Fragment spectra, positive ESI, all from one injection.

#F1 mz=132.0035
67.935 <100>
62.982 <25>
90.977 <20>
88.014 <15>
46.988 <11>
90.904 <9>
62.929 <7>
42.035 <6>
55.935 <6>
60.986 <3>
Likely inorganic or metal-containing ion.

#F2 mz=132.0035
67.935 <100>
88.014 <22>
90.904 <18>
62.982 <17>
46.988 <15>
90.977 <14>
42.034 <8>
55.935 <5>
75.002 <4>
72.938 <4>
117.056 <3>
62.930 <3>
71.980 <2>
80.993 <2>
Likely inorganic or metal-containing ion.

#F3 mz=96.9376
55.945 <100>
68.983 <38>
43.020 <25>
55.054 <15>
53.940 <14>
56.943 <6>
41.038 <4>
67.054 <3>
Likely inorganic or metal-containing ion.

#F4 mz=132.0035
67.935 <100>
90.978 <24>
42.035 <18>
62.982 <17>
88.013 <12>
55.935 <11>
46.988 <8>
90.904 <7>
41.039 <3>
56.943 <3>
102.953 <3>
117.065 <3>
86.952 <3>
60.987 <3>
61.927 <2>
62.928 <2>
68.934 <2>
Likely inorganic or metal-containing ion.

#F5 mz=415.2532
89.060 <100> C4H9O2+ from *CCOCCO
45.034 <94> C2H5O+
133.086 <68> C6H13O3+ from *CCOCCOCCO
177.109 <5>
87.044 <3>
166.937 <3>
353.243 <2>
134.089 <2>
73.064 <2>
[M+H]+ of C18H38O10, probably Nonaethylene glycol, OCCOCCOCCOCCOCCOCCOCCOCCOCCO. Likely class: Organooxygen compounds.
Structure candidates for C18H38O10 [M+H]+, most likely first: Nonaethylene glycol, OCCOCCOCCOCCOCCOCCOCCOCCOCCO (72%); none of these (28%)

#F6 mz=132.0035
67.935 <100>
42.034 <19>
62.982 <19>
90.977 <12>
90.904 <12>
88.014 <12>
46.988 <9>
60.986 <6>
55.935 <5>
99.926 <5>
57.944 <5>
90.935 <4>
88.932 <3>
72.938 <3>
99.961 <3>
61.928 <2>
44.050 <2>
Likely inorganic or metal-containing ion.

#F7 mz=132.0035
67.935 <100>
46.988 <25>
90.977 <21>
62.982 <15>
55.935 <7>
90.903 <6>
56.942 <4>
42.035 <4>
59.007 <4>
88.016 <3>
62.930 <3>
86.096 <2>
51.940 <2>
Likely inorganic or metal-containing ion.

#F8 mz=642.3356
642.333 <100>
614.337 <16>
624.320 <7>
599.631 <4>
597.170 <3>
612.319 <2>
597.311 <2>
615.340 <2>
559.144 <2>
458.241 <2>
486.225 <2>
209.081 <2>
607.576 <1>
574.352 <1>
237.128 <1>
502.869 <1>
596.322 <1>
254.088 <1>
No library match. No confident formula. Mass differences fit CO to 614.337, CH3NO to 597.311.

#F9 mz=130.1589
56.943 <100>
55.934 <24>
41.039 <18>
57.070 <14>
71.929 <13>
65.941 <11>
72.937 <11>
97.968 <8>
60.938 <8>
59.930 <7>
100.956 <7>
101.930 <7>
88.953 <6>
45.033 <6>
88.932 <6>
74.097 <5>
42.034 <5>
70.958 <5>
The ion is C8H20N+. May be an in-source fragment. Much of the strong signal is not assigned to this ion.

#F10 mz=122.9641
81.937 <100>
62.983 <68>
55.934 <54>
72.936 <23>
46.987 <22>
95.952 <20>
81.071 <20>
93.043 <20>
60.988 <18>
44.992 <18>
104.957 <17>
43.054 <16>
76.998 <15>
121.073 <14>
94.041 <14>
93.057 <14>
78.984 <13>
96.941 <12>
Likely inorganic or metal-containing ion.

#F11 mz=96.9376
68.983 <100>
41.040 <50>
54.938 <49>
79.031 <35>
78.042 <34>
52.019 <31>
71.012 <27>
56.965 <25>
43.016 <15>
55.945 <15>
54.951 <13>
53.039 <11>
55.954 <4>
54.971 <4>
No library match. No confident formula.

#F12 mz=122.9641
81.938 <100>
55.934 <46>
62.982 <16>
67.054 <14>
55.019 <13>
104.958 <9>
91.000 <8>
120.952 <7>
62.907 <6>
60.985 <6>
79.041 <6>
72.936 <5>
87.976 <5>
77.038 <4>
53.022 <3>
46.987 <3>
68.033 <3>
Likely inorganic or metal-containing ion.

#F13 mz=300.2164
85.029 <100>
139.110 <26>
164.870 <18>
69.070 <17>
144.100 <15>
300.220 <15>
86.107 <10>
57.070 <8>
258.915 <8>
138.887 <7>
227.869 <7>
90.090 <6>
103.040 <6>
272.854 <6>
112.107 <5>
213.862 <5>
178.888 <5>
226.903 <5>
The ion is C16H30NO4+.

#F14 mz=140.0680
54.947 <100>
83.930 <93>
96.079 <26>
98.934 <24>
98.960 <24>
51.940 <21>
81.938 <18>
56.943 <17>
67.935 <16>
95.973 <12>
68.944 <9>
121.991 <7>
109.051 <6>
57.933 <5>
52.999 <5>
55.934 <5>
Likely inorganic or metal-containing ion.

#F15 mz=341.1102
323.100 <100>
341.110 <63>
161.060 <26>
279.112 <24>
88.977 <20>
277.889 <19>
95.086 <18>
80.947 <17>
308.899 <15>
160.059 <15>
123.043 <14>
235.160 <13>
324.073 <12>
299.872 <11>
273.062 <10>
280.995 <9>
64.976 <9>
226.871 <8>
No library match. No confident formula. Mass differences fit H2O to 323.100. Fragments with one fitting formula: 95.086 C7H11+.

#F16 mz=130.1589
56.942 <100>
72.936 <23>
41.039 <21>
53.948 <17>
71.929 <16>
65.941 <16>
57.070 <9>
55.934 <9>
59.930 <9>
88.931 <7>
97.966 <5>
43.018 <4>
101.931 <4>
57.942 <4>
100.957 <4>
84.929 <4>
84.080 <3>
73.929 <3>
The ion is C8H20N+. May be an in-source fragment. Much of the strong signal is not assigned to this ion.

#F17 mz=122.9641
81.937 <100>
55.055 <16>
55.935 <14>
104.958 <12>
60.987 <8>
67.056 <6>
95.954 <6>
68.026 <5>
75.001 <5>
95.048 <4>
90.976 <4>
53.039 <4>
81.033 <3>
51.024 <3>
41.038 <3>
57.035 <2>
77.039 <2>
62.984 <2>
Likely inorganic or metal-containing ion.

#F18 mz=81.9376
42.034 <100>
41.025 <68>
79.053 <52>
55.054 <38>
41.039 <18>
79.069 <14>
Likely inorganic or metal-containing ion. This scan alone may not settle the call.

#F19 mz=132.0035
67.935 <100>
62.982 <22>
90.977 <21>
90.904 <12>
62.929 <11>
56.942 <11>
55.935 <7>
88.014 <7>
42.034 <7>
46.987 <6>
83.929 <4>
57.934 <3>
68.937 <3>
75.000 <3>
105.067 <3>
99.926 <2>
Likely inorganic or metal-containing ion.

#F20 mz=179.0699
105.070 <100> C8H9+ loss of C2H2O3
91.054 <86> C7H7+ loss of C3H4O3
79.054 <69> C6H7+
77.040 <34>
93.069 <34> C7H9+ loss of C3H2O3
133.065 <29> C9H9O+ loss of CH2O2
55.018 <27> C3H3O+
119.046 <26>
95.051 <16>
109.028 <16> C6H5O2+ loss of C4H6O
123.041 <16>
43.019 <14>
90.044 <14>
97.063 <13>
103.013 <12>
103.055 <12>
179.067 <11>
104.957 <11>
Ion formula probably C10H11O3+. The call may need more than this one scan.

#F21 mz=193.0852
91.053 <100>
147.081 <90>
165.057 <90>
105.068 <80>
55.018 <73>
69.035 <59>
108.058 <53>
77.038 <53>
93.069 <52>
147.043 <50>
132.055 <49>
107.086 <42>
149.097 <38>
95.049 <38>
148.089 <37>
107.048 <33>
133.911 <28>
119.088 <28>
The ion is C11H13O3+.

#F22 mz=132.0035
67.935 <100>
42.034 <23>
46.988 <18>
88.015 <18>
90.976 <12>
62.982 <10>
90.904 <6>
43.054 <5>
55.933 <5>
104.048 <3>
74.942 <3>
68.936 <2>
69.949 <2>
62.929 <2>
Likely inorganic or metal-containing ion.

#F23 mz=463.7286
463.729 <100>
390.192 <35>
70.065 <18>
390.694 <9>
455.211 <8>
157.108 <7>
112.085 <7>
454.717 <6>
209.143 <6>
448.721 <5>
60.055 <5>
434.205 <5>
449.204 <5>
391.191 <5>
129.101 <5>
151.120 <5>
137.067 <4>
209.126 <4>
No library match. No confident formula. Fragments with one fitting formula: 70.065 C4H8N+. Often a marker: 70.065 (proline immonium); isomers are possible.

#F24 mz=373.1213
373.120 <100> C19H21N2O4S+ (precursor)
355.110 <49> C19H19N2O3S+ loss of H2O
150.090 <36> C9H12NO+ from *CCc1ccc(C(C)O)cn1
132.080 <17> C9H10N+
135.067 <11> C8H9NO+•
356.112 <6>
151.095 <5>
70.066 <3> C4H8N+
342.816 <3>
118.942 <2>
314.857 <2>
139.076 <2> C8H11O2+
337.832 <2>
133.088 <2>
281.820 <2>
214.913 <2>
145.014 <2>
254.160 <1>
[M+H]+ of C19H20N2O4S, probably Hydroxypioglitazone, CC(O)c1ccc(CCOc2ccc(CC3SC(=O)NC3=O)cc2)nc1. Likely class: Phenol ethers.
Structure candidates for C19H20N2O4S [M+H]+, most likely first: Hydroxypioglitazone, CC(O)c1ccc(CCOc2ccc(CC3SC(=O)NC3=O)cc2)nc1 (82%); CCc1ccc(C(O)COc2ccc(CC3SC(=O)NC3=O)cc2)nc1 (6%); none of these (12%)

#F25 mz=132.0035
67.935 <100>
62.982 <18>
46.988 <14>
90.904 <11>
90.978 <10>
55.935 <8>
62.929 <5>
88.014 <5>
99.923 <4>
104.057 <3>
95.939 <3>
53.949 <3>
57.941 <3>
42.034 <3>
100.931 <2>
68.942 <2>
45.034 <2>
Likely inorganic or metal-containing ion.

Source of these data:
Source: Homo sapiens
Acquired on: 6545 Q-TOF LC/MS
Data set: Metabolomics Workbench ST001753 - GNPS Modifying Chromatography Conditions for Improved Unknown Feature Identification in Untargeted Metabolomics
